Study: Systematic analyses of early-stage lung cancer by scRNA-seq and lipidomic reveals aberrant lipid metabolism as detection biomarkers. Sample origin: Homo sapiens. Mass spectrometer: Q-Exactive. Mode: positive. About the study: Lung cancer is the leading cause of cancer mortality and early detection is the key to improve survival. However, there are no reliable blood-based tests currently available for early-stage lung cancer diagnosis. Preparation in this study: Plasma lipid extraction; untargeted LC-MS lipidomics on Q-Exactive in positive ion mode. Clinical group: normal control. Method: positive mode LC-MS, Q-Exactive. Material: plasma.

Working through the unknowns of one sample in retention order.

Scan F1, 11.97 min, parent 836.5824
strong (>30%): 184.074
medium (5-30%): 836.586 [C47H83NO9P+ precursor] 185.078 125.000 [C2H6O4P+] 91.933 86.097 [C5H12N+]
weak (<5%): 60.082
Best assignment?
Tentative composition C47H83NO9P+.

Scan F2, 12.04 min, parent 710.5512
strong (>30%): 184.074
medium (5-30%): 710.546 [C41H77NO6P+ precursor] 125.000 [C2H6O4P+] 91.932 86.097 [C5H12N+]
weak (<5%): 184.099 60.082 59.061
Identity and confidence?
Ion C41H77NO6P+, likely [M+H-H2O]+ of C41H78NO7P; structure open.

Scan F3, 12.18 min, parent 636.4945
strong (>30%): 636.499 [C34H71NO7P+ precursor] 184.074 104.108 [C5H14NO+]
medium (5-30%): 618.485 [C34H69NO6P+ (loss of H2O)] 125.000 [C2H6O4P+] 91.933 86.097 [C5H12N+] 60.082 [C3H10N+]
weak (<5%): 105.111 71.074 59.061
What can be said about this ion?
A weak lead: LPC 26:0, C34H70NO7P, [M+H]+.

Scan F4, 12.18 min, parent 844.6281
strong (>30%): 264.269 [C18H34N+] 184.074
medium (5-30%): 265.273 185.077 125.000 [C2H6O4P+] 86.097 [C5H12N+]
weak (<5%): 502.499 282.280 [C18H36NO+] 252.270 [C17H34N+] 198.089 91.931 85.029 60.082
Best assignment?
A weak lead: PC O-42:8, C50H86NO7P, [M+H]+.

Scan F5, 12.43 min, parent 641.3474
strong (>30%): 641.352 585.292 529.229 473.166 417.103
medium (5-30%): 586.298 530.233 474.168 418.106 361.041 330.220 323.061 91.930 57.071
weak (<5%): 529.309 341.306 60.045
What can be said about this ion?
Neutral losses: C4H8 to 585.292. Fragments with one fitting formula: 57.071 C4H9+.

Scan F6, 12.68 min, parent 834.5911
strong (>30%): 184.074
medium (5-30%): 185.078 125.000 [C2H6O4P+] 86.097 [C5H12N+]
weak (<5%): 834.585 [C44H85NO11P+ precursor] 146.982 60.082
What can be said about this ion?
A weak lead: PC 36:2;O3, C44H84NO11P, [M+H]+.

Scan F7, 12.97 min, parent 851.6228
strong (>30%): 184.074
medium (5-30%): 783.569 [C43H80N2O8P+ (loss of C5H8)] 782.566 198.090 [C6H17NO4P+] 146.982 125.000 86.097 [C5H12N+] 60.082 [C3H10N+]
weak (<5%): 851.631 [C48H88N2O8P+ precursor] 794.603 600.504 185.078 139.016 104.108 71.074
Annotation?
Tentative composition C48H88N2O8P+. Another ion of the same compound would help confirm this.

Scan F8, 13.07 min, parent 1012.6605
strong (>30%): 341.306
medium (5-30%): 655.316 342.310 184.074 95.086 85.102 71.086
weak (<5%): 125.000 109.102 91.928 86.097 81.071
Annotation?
Fragments with one fitting formula: 95.086 C7H11+, 85.102 C6H13+, 71.086 C5H11+.

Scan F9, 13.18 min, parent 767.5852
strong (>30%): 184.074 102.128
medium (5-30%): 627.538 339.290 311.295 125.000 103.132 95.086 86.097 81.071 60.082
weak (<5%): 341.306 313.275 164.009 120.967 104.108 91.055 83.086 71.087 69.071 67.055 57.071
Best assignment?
Fragments with one fitting formula: 102.128 C6H16N+, 95.086 C7H11+, 86.097 C5H12N+, 81.071 C6H9+, 60.082 C3H10N+.

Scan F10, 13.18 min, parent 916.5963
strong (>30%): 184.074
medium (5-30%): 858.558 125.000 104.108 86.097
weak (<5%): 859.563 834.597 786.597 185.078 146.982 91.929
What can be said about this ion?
Fragments with one fitting formula: 104.108 C5H14NO+, 86.097 C5H12N+.

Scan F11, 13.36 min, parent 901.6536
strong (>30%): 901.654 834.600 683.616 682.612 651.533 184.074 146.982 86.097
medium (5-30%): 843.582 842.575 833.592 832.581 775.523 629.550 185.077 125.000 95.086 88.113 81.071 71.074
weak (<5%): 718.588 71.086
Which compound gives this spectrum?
Fragments with one fitting formula: 95.086 C7H11+, 88.113 C5H14N+, 86.097 C5H12N+, 81.071 C6H9+.

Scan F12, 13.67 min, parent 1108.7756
strong (>30%): 604.606 264.269 [C18H34N+]
medium (5-30%): 1091.772 1090.758 605.609 282.280 [C18H36NO+] 265.273 252.270 [C17H34N+] 95.086 [C7H11+]
weak (<5%): 928.706 586.592 236.238 93.071 82.066 [C5H8N+] 81.071 79.055
Annotation?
Tentatively CCCCCCCCCCCCCC=CC(O)C(COC1OC(COC2OC(CO)C(OC3OC(CO)C(O)C(O)C3O)C(O)C2O)C(O)C(O)C1O)NC(=O)CCCCCCCCCCCCCCCCCCCCC or a related isomer (C58H109NO18, [M+H]+). Class: Sphingolipids.
Possible structures for C58H109NO18 [M+H]+ (probability): 23% CCCCCCCCCCCCCC=CC(O)C(COC1OC(CO)C(OC2OC(CO)C(OC3OC(CO)C(O)C(O)C3O)C(O)C2O)C(O)C1O)NC(=O)CCCCCCCCCCCCCCCCCCCCC | 11% iGb3Cer d18:1/22:0, CCCCCCCCCCCCCC=CC(O)C(COC1OC(CO)C(OC2OC(CO)C(O)C(OC3OC(CO)C(O)C(O)C3O)C2O)C(O)C1O)NC(=O)CCCCCCCCCCCCCCCCCCCCC | 4% CCCCCCCCCCCCCC=CC(O)C(COC1OC(COC2OC(CO)C(OC3OC(CO)C(O)C(O)C3O)C(O)C2O)C(O)C(O)C1O)NC(=O)CCCCCCCCCCCCCCCCCCCCC | 62% not listed

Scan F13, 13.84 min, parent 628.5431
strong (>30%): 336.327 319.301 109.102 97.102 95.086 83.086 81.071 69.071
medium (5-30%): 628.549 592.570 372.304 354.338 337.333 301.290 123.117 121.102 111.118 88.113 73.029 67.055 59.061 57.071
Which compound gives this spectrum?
Neutral losses: HCl to 592.570. Fragments with one fitting formula: 111.118 C8H15+, 109.102 C8H13+, 97.102 C7H13+, 95.086 C7H11+, 88.113 C5H14N+, 83.086 C6H11+, 81.071 C6H9+, 73.029 C3H5O2+, 69.071 C5H9+, 67.055 C5H7+, 59.061 C2H7N2+, 57.071 C4H9+.

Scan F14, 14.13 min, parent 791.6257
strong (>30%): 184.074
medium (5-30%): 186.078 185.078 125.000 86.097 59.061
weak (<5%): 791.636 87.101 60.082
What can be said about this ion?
Fragments with one fitting formula: 86.097 C5H12N+, 59.061 C2H7N2+.

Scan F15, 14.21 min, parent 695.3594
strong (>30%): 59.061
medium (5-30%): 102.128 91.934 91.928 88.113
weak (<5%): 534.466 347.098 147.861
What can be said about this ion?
Fragments with one fitting formula: 102.128 C6H16N+, 88.113 C5H14N+, 59.061 C2H7N2+.

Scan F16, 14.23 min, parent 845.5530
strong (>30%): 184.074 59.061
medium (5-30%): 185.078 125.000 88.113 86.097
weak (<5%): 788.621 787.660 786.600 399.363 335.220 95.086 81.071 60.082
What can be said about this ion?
Fragments with one fitting formula: 88.113 C5H14N+, 86.097 C5H12N+, 59.061 C2H7N2+.

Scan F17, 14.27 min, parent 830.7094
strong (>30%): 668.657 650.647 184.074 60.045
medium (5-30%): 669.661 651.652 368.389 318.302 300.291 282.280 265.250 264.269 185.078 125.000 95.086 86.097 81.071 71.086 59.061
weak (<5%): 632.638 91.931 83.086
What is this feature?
Neutral losses: C6H10O5 to 668.657, C6H12O6 to 650.647. Fragments with one fitting formula: 95.086 C7H11+, 86.097 C5H12N+, 81.071 C6H9+, 71.086 C5H11+, 60.045 C2H6NO+, 59.061 C2H7N2+.

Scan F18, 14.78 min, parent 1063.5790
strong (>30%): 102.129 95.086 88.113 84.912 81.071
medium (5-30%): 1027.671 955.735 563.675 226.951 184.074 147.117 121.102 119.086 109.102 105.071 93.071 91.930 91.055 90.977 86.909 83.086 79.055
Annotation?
Fragments with one fitting formula: 119.086 C9H11+, 109.102 C8H13+, 105.071 C8H9+, 102.129 C6H16N+, 95.086 C7H11+, 93.071 C7H9+, 91.055 C7H7+, 88.113 C5H14N+, 83.086 C6H11+, 81.071 C6H9+, 79.055 C6H7+.

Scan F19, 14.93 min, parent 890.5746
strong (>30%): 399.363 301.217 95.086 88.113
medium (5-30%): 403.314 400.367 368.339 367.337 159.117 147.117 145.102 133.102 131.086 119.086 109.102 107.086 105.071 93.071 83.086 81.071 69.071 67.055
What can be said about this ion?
Fragments with one fitting formula: 133.102 C10H13+, 119.086 C9H11+, 109.102 C8H13+, 107.086 C8H11+, 105.071 C8H9+, 95.086 C7H11+, 93.071 C7H9+, 88.113 C5H14N+, 83.086 C6H11+, 81.071 C6H9+, 69.071 C5H9+, 67.055 C5H7+.

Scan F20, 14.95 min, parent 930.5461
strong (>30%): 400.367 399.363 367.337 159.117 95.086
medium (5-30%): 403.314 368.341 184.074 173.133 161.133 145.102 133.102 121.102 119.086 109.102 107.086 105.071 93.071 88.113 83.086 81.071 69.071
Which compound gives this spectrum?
Fragments with one fitting formula: 133.102 C10H13+, 121.102 C9H13+, 119.086 C9H11+, 109.102 C8H13+, 107.086 C8H11+, 105.071 C8H9+, 95.086 C7H11+, 93.071 C7H9+, 88.113 C5H14N+, 83.086 C6H11+, 81.071 C6H9+, 69.071 C5H9+.

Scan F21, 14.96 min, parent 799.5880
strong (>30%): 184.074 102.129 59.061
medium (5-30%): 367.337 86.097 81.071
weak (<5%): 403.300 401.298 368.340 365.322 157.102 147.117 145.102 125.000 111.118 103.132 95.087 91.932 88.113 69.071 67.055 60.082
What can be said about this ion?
Fragments with one fitting formula: 102.129 C6H16N+, 86.097 C5H12N+, 81.071 C6H9+, 59.061 C2H7N2+.

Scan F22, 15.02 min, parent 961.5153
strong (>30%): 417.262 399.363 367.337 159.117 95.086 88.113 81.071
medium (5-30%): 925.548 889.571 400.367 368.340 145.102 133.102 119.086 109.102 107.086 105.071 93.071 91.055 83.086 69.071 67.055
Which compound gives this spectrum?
Neutral losses: HCl to 925.548. Fragments with one fitting formula: 119.086 C9H11+, 109.102 C8H13+, 107.086 C8H11+, 105.071 C8H9+, 95.086 C7H11+, 93.071 C7H9+, 91.055 C7H7+, 88.113 C5H14N+, 83.086 C6H11+, 81.071 C6H9+, 69.071 C5H9+, 67.055 C5H7+.
